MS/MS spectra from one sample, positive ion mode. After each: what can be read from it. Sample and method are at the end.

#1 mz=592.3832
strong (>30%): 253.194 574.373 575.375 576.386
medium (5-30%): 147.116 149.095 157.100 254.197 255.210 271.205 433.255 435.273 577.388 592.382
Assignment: C33H54NO8+; most likely C33H53NO8 as [M+H]+. No structure assigned. Class: Steroids and steroid derivatives. tR 2.8 min.
Peak formulas, by exact mass: 592.382 = C33H54NO8+ (precursor); 574.373 = C33H52NO7+; 435.273 = C25H39O6+; 433.255 = C25H37O6+; 271.205 = C19H27O+; 255.210 = C19H27+; 253.194 = C19H25+; 157.100 = C12H13+; 149.095 = C10H13O+; 147.116 = C11H15+

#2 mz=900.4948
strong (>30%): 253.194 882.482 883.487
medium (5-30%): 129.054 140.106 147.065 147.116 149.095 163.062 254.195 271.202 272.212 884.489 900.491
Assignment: [M+H]+ of C45H73NO17; a weak lead is CC1CNC2(OC3CC4C5CC=C6CC(OC7OC(CO)C(O)C(OC8OC(CO)C(O)C(O)C8O)C7OC7OC(C)C(O)C(O)C7O)CCC6(C)C5CCC4(C)C3C2C)C(O)C1 or something close to it. Class: Steroids and steroid derivatives. tR 2.8 min.
Peak formulas, by exact mass: 900.491 = C45H74NO17+ (precursor); 882.482 = C45H72NO16+; 253.194 = C19H25+; 149.095 = C10H13O+; 147.116 = C11H15+; 147.065 = C6H11O4+; 140.106 = C8H14NO+; 129.054 = C6H9O3+

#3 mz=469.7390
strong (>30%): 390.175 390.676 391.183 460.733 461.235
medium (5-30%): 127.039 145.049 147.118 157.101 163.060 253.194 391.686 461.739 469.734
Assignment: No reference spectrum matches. No confident formula. Low-mass fragments fit 157.101 C12H13+, 147.118 C11H15+. tR 2.8 min.

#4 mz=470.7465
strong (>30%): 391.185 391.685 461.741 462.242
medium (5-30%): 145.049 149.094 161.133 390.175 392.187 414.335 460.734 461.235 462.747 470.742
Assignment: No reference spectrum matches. No confident formula. Low-mass fragments fit 161.133 C12H17+. tR 2.9 min.

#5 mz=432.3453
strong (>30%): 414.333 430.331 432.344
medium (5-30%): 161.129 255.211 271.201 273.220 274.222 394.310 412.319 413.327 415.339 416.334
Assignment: C27H46NO3+; most likely C27H45NO3 as [M+H]+. No structure assigned. tR 2.9 min.

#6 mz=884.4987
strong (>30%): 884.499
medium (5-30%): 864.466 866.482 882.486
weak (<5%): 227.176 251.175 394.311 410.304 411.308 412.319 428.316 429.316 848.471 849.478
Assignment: Ion formula probably C45H74NO16+. Class: Steroids and steroid derivatives. tR 3.0 min.
Peak formulas, by exact mass: 884.499 = C45H74NO16+ (precursor); 866.482 = C45H72NO15+; 429.316 = C31H41O+; 428.316 = C27H42NO3+; 412.319 = C27H42NO2+; 411.308 = C24H43O5+; 410.304 = C27H40NO2+; 394.311 = C27H40NO+
Chance of each structure for C45H73NO16 [M+H]+: CC1CCC2(NC1)OC1CC3C4CC=C5CC(OC6OC(CO)C(O)C(O)C6OC6OC(C)C(OC7OC(C)C(O)C(O)C7O)C(O)C6O)CCC5(C)C4CC(O)C3(C)C1C2C: 28%; CC1CCC2(NC1)OC1CC3C4CC=C5CC(OC6OC(CO)C(OC7OC(C)C(O)C(O)C7O)C(O)C6OC6OC(C)C(O)C(O)C6O)CCC5(C)C4CC(O)C3(C)C1C2C: 12%; CC1CCC2(NC1)OC1CC3C4CC=C5CC(OC6OC(CO)C(OC7OC(CO)C(O)C(O)C7OC7OC(C)C(O)C(O)C7O)C(O)C6O)CCC5(C)C4CCC3(C)C1C2C: 7%; CC(C)C=CC1(N)OC2CC3C4CC=C5CC(OC6OC(CO)C(O)C(OC(O)C(O)=C(O)C(O)CCO)C6OC6OC(C)C(O)C(O)C6O)CCC5(C)C4CCC3(C)C2C1C: 6%; CC1CNC2(OC3CC4C5CC=C6CC(OC7C(OC8OC(C)C(O)C(O)C8O)C(O)OC(CO)C7OC7OC(C)C(O)C(O)C7O)CCC6(C)C5CCC4(C)C3C2C)C(O)C1: 3%; something else: 44%

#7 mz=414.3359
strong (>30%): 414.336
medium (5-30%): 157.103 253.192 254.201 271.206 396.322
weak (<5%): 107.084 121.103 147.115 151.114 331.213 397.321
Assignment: The ion is C27H44NO2+. This scan alone may not settle the call. tR 3.3 min.

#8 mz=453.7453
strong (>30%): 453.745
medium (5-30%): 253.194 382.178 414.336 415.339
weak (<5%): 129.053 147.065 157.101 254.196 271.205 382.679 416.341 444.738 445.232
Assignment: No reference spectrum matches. No confident formula. Low-mass fragments fit 157.101 C12H13+. tR 3.4 min.

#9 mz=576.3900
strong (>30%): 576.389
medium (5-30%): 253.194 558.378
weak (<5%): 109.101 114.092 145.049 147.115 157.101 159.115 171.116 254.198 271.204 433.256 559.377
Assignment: [M+H]+ of C33H53NO7; a weak lead is 3beta-{O-glucopyranosyloxy}-22alphaN-spirosol-5-ene, CC1CCC2(NC1)OC1CC3C4CC=C5CC(OC6OC(CO)C(O)C(O)C6O)CCC5(C)C4CCC3(C)C1C2C or something close to it. tR 3.4 min.
Peak formulas, by exact mass: 576.389 = C33H54NO7+ (precursor); 558.378 = C33H52NO6+; 433.256 = C25H37O6+; 271.204 = C19H27O+; 253.194 = C19H25+; 171.116 = C13H15+; 157.101 = C12H13+; 145.049 = C6H9O4+; 114.092 = C6H12NO+; 109.101 = C8H13+
Chance of each structure for C33H53NO7 [M+H]+: 3beta-{O-glucopyranosyloxy}-22alphaN-spirosol-5-ene, CC1CCC2(NC1)OC1CC3C4CC=C5CC(OC6OC(CO)C(O)C(O)C6O)CCC5(C)C4CCC3(C)C1C2C: 51%; something else: 49%

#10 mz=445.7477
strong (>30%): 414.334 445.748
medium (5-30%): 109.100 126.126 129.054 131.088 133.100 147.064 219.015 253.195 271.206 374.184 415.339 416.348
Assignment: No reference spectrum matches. No confident formula. Low-mass fragments fit 126.126 C8H16N+. tR 3.5 min.

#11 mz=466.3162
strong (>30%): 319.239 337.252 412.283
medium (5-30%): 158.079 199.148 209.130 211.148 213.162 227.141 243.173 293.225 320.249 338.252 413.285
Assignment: [M+H]+ of C26H43NO6; best candidate, uncertain: glycocholic acid, CC(CCC(=O)NCC(=O)O)C1CCC2C3C(O)CC4CC(O)CCC4(C)C3CC(O)C12C. Class: Steroids and steroid derivatives. tR 4.1 min.
Peak formulas, by exact mass: 412.283 = C26H38NO3+; 338.252 = C16H36NO6+; 337.252 = C24H33O+; 243.173 = C17H23O+; 227.141 = C16H19O+; 213.162 = C16H21+; 211.148 = C16H19+; 199.148 = C15H19+
Chance of each structure for C26H43NO6 [M+H]+: glycocholic acid, CC(CCC(=O)NCC(=O)O)C1CCC2C3C(O)CC4CC(O)CCC4(C)C3CC(O)C12C: 70%; CC(CCC(=O)NCC(=O)O)C1CCC2C3(O)CCC4CC(O)CCC4(C)C3CC(O)C12C: 6%; something else: 24%

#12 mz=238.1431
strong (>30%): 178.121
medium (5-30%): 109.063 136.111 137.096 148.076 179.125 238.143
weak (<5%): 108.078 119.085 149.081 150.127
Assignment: C13H20NO3+; most likely C13H19NO3 as [M+H]+. No structure assigned. tR 4.3 min.
Peak formulas, by exact mass: 238.143 = C13H20NO3+ (precursor); 178.121 = C11H16NO+; 148.076 = C9H10NO+; 137.096 = C9H13O+; 136.111 = C9H14N+

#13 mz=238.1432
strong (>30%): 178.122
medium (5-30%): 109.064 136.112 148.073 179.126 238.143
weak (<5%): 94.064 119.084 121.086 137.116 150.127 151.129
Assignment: C13H20NO3+; most likely C13H19NO3 as [M+H]+. No structure assigned. tR 4.4 min.
Peak formulas, by exact mass: 238.143 = C13H20NO3+ (precursor); 178.122 = C11H16NO+; 136.112 = C9H14N+; 109.064 = C7H9O+

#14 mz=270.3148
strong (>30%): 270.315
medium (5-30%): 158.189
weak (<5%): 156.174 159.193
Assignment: [M]+ of C18H40N, probably Dimethyldioctylammonium, CCCCCCCC[N+](C)(C)CCCCCCCC. Class: Organonitrogen compounds. tR 5.4 min.
Peak formulas, by exact mass: 270.315 = C18H40N+ (precursor); 158.189 = C10H24N+; 156.174 = C10H22N+
Chance of each structure for C18H40N [M]+: Dimethyldioctylammonium, CCCCCCCC[N+](C)(C)CCCCCCCC: 83%; something else: 17%

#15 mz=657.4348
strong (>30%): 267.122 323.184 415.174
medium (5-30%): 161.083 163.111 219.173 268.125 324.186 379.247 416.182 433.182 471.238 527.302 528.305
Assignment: [M+H]+ of C39H60O8; best candidate, uncertain: CC(C)(C)c1cc(CCC(=O)OCC(CO)(CO)COC(=O)CCc2cc(C(C)(C)C)c(O)c(C(C)(C)C)c2)cc(C(C)(C)C)c1O. Class: Benzene and substituted derivatives. tR 7.4 min.
Peak formulas, by exact mass: 527.302 = C31H43O7+; 471.238 = C27H35O7+; 415.174 = C23H27O7+; 379.247 = C22H35O5+; 323.184 = C18H27O5+; 267.122 = C14H19O5+; 219.173 = C15H23O+; 163.111 = C11H15O+
Chance of each structure for C39H60O8 [M+H]+: CC(C)(C)c1cc(CCC(=O)OCC(CO)(CO)COC(=O)CCc2cc(C(C)(C)C)c(O)c(C(C)(C)C)c2)cc(C(C)(C)C)c1O: 64%; CC(C)(C)c1cc(CCC(=O)OCC(C)(COC(=O)CCc2cc(C(C)(C)C)c(O)c(C(C)(C)C)c2)C(O)O)cc(C(C)(C)C)c1O: 7%; something else: 29%

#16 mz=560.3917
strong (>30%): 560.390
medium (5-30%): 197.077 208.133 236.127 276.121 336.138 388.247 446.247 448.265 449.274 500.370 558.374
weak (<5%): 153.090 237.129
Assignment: C31H55NNaO6+; most likely C31H55NO6 as [M+Na]+. No structure assigned. This scan alone may not settle the call. tR 8.3 min.
Peak formulas, by exact mass: 560.390 = C31H55NNaO6+ (precursor); 500.370 = C29H51NNaO4+; 448.265 = C23H39NNaO6+; 446.247 = C23H37NNaO6+; 388.247 = C21H35NNaO4+; 208.133 = C12H18NO2+; 197.077 = C8H14NaO4+

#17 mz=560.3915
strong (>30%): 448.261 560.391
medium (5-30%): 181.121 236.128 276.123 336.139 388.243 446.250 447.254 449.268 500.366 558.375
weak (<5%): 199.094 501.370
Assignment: Ion formula probably C31H55NNaO6+. This scan alone may not settle the call. tR 8.3 min.

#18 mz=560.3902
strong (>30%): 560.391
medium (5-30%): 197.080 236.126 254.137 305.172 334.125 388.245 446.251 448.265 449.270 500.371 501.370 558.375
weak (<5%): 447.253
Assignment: C31H55NNaO6+; most likely C31H55NO6 as [M+Na]+. No structure assigned. This scan alone may not settle the call. tR 8.3 min.
Peak formulas, by exact mass: 560.391 = C31H55NNaO6+ (precursor); 500.371 = C29H51NNaO4+; 448.265 = C23H39NNaO6+; 446.251 = C23H37NNaO6+; 388.245 = C21H35NNaO4+; 334.125 = C15H21NNaO6+; 305.172 = C16H26NaO4+; 236.126 = C11H19NNaO3+; 197.080 = C10H13O4+

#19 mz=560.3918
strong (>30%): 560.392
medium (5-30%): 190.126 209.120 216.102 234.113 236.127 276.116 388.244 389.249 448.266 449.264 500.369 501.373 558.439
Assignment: C31H55NNaO6+; most likely C31H55NO6 as [M+Na]+. No structure assigned. Class: Fatty Acyls. tR 8.4 min.
Peak formulas, by exact mass: 560.392 = C31H55NNaO6+ (precursor); 500.369 = C29H51NNaO4+; 448.266 = C23H39NNaO6+; 388.244 = C21H35NNaO4+; 234.113 = C13H16NO3+; 216.102 = C13H14NO2+

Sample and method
Organism: Solanum umbelliferum
Instrument: maXis
Material: stem
Method: maXis QTOF, C18, positive mode
Study: 3D Nightshade MaXis
MassIVE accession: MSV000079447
